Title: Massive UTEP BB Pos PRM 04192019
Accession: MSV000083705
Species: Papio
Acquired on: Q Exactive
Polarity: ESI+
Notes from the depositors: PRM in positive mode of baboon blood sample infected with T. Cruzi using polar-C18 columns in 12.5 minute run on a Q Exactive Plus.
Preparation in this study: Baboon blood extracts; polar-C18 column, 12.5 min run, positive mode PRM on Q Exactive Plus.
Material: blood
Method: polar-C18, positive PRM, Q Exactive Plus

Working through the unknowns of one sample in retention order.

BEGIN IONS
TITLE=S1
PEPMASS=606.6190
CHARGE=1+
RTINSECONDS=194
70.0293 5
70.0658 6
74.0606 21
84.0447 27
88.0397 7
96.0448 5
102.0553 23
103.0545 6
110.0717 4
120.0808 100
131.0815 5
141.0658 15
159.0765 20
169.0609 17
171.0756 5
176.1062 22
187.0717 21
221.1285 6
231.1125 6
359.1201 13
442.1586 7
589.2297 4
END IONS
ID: By mass alone: 103.0545 C8H7+, 102.0553 C4H8NO2+, 88.0397 C3H6NO2+, 84.0447 C4H6NO+, 74.0606 C3H8NO+, 70.0658 C4H8N+. Commonly read as 84.0447 (glutamate or glutamine fragment), though other structures fit. Candidate ion formulas, none certain: C40H80NO2+ (score 0.41, explains 56%). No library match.

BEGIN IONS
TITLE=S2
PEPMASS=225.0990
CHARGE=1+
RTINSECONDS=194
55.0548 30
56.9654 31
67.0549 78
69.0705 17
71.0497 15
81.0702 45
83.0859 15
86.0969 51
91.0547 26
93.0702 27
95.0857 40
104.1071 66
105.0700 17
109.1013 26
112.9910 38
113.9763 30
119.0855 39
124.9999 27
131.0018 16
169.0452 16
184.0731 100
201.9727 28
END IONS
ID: By mass alone: 109.1013 C8H13+, 105.0700 C8H9+, 104.1071 C5H14NO+, 95.0857 C7H11+, 93.0702 C7H9+, 91.0547 C7H7+, 86.0969 C5H12N+, 83.0859 C6H11+, 81.0702 C6H9+, 69.0705 C5H9+, 67.0549 C5H7+, 55.0548 C4H7+. Commonly read as 104.1071 (choline), 91.0547 (benzyl or tropylium), though other structures fit. Candidate ion formulas, none certain: C9H13N4O3+ (score 0.26, explains 74%). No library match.

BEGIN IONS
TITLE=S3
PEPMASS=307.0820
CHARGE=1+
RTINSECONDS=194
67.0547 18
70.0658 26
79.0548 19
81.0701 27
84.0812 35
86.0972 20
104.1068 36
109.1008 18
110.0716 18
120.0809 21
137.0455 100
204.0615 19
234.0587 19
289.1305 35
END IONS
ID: By mass alone: 120.0809 C8H10N+, 104.1068 C5H14NO+, 86.0972 C5H12N+, 84.0812 C5H10N+, 81.0701 C6H9+, 79.0548 C6H7+, 70.0658 C4H8N+, 67.0547 C5H7+. Commonly read as 120.0809 (phenylalanine immonium), 104.1068 (choline), 86.0972 (leucine or isoleucine immonium), though other structures fit. No formula scored well. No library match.

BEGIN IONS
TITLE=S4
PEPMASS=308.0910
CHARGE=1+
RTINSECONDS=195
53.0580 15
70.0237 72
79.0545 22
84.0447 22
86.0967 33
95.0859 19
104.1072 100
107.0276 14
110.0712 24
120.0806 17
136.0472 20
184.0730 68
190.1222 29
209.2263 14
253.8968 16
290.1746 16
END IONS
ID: By mass alone: 104.1072 C5H14NO+, 95.0859 C7H11+, 86.0967 C5H12N+, 84.0447 C4H6NO+, 79.0545 C6H7+. Commonly read as 104.1072 (choline), 84.0447 (glutamate or glutamine fragment), though other structures fit. No formula scored well. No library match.

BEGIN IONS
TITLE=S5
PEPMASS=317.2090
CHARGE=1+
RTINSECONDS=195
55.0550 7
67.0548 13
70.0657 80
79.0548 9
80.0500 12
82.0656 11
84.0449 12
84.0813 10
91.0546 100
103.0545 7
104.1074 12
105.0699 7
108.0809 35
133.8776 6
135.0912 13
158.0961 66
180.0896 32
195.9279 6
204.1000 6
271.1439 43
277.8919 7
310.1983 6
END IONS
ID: By mass alone: 108.0809 C7H10N+, 104.1074 C5H14NO+, 103.0545 C8H7+, 91.0546 C7H7+, 84.0813 C5H10N+, 84.0449 C4H6NO+, 82.0656 C5H8N+, 80.0500 C5H6N+, 79.0548 C6H7+, 70.0657 C4H8N+, 67.0548 C5H7+, 55.0550 C4H7+. Commonly read as 91.0546 (benzyl or tropylium), 70.0657 (proline immonium), though other structures fit. No formula scored well. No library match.

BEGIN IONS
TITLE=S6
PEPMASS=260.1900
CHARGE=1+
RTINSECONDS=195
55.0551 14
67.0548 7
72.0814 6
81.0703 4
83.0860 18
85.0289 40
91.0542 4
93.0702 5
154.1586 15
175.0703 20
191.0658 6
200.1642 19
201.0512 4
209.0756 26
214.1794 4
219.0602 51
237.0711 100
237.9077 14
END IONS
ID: By mass alone: 154.1586 C10H20N+, 83.0860 C6H11+, 72.0814 C4H10N+, 67.0548 C5H7+, 55.0551 C4H7+. No formula scored well. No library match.

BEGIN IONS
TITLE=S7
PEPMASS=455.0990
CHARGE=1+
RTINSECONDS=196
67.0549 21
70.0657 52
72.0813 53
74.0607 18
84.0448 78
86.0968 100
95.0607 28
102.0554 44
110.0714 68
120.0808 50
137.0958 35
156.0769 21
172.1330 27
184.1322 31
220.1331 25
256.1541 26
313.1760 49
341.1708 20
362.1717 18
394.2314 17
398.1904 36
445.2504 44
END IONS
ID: By mass alone: 102.0554 C4H8NO2+, 95.0607 C5H7N2+, 86.0968 C5H12N+, 84.0448 C4H6NO+, 74.0607 C3H8NO+, 72.0813 C4H10N+, 70.0657 C4H8N+, 67.0549 C5H7+. Commonly read as 86.0968 (leucine or isoleucine immonium), 84.0448 (glutamate or glutamine fragment), 70.0657 (proline immonium), though other structures fit. No formula scored well. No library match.

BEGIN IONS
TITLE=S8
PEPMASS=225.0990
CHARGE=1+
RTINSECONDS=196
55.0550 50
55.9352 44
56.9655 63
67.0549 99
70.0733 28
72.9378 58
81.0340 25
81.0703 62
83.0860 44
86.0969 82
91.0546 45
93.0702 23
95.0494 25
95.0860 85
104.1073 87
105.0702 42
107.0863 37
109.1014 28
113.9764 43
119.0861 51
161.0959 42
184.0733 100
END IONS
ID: By mass alone: 119.0861 C9H11+, 109.1014 C8H13+, 107.0863 C8H11+, 105.0702 C8H9+, 104.1073 C5H14NO+, 95.0860 C7H11+, 93.0702 C7H9+, 91.0546 C7H7+, 86.0969 C5H12N+, 83.0860 C6H11+, 81.0703 C6H9+, 67.0549 C5H7+, 55.0550 C4H7+. Commonly read as 104.1073 (choline), 91.0546 (benzyl or tropylium), though other structures fit. Candidate ion formulas, none certain: C9H13N4O3+ (score 0.31, explains 77%). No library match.

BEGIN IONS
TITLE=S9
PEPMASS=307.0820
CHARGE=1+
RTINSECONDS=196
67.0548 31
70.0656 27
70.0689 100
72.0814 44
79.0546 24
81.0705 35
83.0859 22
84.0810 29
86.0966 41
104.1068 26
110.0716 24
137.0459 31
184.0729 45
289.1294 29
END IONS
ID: By mass alone: 104.1068 C5H14NO+, 86.0966 C5H12N+, 84.0810 C5H10N+, 83.0859 C6H11+, 81.0705 C6H9+, 79.0546 C6H7+, 72.0814 C4H10N+, 70.0656 C4H8N+, 67.0548 C5H7+. Commonly read as 104.1068 (choline), 84.0810 (lysine or pipecolate immonium), 70.0656 (proline immonium), though other structures fit. No formula scored well. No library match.

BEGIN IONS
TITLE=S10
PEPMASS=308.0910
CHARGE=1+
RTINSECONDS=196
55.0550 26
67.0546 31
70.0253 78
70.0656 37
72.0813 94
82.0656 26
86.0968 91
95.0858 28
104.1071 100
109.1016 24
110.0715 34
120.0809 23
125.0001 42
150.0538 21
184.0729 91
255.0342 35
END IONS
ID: By mass alone: 120.0809 C8H10N+, 109.1016 C8H13+, 104.1071 C5H14NO+, 95.0858 C7H11+, 86.0968 C5H12N+, 82.0656 C5H8N+, 72.0813 C4H10N+, 70.0656 C4H8N+, 67.0546 C5H7+, 55.0550 C4H7+. Commonly read as 120.0809 (phenylalanine immonium), 104.1071 (choline), 70.0656 (proline immonium), though other structures fit. No formula scored well. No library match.

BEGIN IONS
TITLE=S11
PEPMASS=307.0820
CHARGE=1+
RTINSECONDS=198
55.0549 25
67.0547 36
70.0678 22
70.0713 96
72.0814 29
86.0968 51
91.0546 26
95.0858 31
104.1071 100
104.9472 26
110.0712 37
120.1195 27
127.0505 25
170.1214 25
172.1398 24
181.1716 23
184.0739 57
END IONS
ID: By mass alone: 104.1071 C5H14NO+, 95.0858 C7H11+, 91.0546 C7H7+, 86.0968 C5H12N+, 72.0814 C4H10N+, 67.0547 C5H7+, 55.0549 C4H7+. Commonly read as 104.1071 (choline), 91.0546 (benzyl or tropylium), though other structures fit. No formula scored well. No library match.

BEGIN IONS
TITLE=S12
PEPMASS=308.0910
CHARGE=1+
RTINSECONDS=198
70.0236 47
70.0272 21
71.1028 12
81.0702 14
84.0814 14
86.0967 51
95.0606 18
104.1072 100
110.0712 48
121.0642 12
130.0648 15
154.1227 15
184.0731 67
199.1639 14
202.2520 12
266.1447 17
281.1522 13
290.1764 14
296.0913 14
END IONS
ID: By mass alone: 104.1072 C5H14NO+, 95.0606 C5H7N2+, 86.0967 C5H12N+, 84.0814 C5H10N+, 81.0702 C6H9+. Commonly read as 104.1072 (choline), though other structures fit. Candidate ion formulas, none certain: C13H15ClN5O2+ (score 0.43, explains 69%). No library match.

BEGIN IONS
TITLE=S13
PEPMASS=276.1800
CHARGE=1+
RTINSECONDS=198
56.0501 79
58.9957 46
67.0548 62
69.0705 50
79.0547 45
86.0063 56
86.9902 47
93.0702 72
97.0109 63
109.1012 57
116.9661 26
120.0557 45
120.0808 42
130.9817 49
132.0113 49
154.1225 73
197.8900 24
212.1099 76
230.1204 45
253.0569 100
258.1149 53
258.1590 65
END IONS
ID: The ion is C13H26NO5+. A better scan would help confirm this.

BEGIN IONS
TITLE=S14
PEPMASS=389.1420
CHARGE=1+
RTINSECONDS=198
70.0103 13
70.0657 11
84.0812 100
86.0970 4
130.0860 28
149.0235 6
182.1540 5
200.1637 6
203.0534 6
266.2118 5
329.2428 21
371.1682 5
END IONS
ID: By mass alone: 84.0812 C5H10N+, 70.0657 C4H8N+. Commonly read as 84.0812 (lysine or pipecolate immonium), though other structures fit. No formula scored well. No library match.

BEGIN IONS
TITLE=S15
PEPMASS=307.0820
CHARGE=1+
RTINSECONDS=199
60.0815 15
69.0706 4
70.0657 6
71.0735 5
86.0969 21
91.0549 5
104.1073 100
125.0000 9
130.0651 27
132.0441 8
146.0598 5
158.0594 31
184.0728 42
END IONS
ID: By mass alone: 104.1073 C5H14NO+, 91.0549 C7H7+, 86.0969 C5H12N+, 70.0657 C4H8N+, 60.0815 C3H10N+. Commonly read as 104.1073 (choline), though other structures fit. No formula scored well. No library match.

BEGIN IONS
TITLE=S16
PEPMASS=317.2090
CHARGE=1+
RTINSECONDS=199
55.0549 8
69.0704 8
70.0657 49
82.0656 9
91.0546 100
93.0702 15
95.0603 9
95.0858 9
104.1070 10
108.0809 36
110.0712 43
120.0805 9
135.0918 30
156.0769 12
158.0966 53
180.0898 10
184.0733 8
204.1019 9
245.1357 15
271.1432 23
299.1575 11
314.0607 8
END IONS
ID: By mass alone: 108.0809 C7H10N+, 104.1070 C5H14NO+, 95.0858 C7H11+, 93.0702 C7H9+, 91.0546 C7H7+, 82.0656 C5H8N+, 70.0657 C4H8N+, 69.0704 C5H9+, 55.0549 C4H7+. Commonly read as 91.0546 (benzyl or tropylium), 70.0657 (proline immonium), though other structures fit. No formula scored well. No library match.

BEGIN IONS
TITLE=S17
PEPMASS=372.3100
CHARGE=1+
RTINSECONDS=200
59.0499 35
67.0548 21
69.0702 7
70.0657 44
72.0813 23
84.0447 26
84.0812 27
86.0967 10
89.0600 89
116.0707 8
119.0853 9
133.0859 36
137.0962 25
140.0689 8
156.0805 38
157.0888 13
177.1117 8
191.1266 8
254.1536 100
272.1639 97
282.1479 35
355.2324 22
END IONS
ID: By mass alone: 116.0707 C5H10NO2+, 89.0600 C4H9O2+, 86.0967 C5H12N+, 84.0812 C5H10N+, 84.0447 C4H6NO+, 72.0813 C4H10N+, 70.0657 C4H8N+, 69.0702 C5H9+, 67.0548 C5H7+, 59.0499 C3H7O+. Commonly read as 89.0600 (polyethylene glycol unit), 84.0812 (lysine or pipecolate immonium), 84.0447 (glutamate or glutamine fragment), though other structures fit. No formula scored well. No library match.

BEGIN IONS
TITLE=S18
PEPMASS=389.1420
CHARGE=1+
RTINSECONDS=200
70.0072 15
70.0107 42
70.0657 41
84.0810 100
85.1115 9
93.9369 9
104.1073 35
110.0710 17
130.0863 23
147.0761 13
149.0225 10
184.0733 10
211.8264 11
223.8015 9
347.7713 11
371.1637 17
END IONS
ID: By mass alone: 147.0761 C5H11N2O3+, 104.1073 C5H14NO+, 84.0810 C5H10N+, 70.0657 C4H8N+. Commonly read as 104.1073 (choline), 84.0810 (lysine or pipecolate immonium), 70.0657 (proline immonium), though other structures fit. No formula scored well. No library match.

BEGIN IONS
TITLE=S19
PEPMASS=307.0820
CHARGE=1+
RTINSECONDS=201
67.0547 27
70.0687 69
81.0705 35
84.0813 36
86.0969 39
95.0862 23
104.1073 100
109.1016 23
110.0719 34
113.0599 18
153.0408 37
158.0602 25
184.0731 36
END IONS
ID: By mass alone: 109.1016 C8H13+, 104.1073 C5H14NO+, 95.0862 C7H11+, 86.0969 C5H12N+, 84.0813 C5H10N+, 81.0705 C6H9+, 67.0547 C5H7+. Commonly read as 104.1073 (choline), 84.0813 (lysine or pipecolate immonium), though other structures fit. No formula scored well. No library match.

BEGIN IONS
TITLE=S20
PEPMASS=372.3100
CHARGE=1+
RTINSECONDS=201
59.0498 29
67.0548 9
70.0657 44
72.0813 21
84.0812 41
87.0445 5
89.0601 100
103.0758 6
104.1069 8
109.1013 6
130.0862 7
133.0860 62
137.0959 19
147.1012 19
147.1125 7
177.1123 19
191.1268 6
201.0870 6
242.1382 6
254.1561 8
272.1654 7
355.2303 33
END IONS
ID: Ion formula probably C21H42NO4+.
Annotated peaks: 59.0498 C3H7O+; 67.0548 C5H7+; 70.0657 C4H8N+; 72.0813 C4H10N+; 84.0812 C5H10N+; 87.0445 C4H7O2+; 103.0758 C5H11O2+; 104.1069 C5H14NO+; 109.1013 C8H13+; 130.0862 C6H12NO2+; 137.0959 C9H13O+; 147.1012 C7H15O3+; 191.1268 C9H19O4+

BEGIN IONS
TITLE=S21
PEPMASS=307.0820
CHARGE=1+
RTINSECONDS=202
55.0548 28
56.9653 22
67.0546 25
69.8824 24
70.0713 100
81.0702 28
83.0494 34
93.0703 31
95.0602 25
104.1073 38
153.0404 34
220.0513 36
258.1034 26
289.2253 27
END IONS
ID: By mass alone: 104.1073 C5H14NO+, 93.0703 C7H9+, 81.0702 C6H9+, 67.0546 C5H7+, 55.0548 C4H7+. Commonly read as 104.1073 (choline), though other structures fit. No formula scored well. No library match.

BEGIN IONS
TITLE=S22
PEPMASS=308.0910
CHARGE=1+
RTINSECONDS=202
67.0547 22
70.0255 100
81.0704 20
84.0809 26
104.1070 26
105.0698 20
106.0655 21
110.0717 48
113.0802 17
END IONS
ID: Ion formula probably C17H11N5Na+. A better scan would help confirm this.
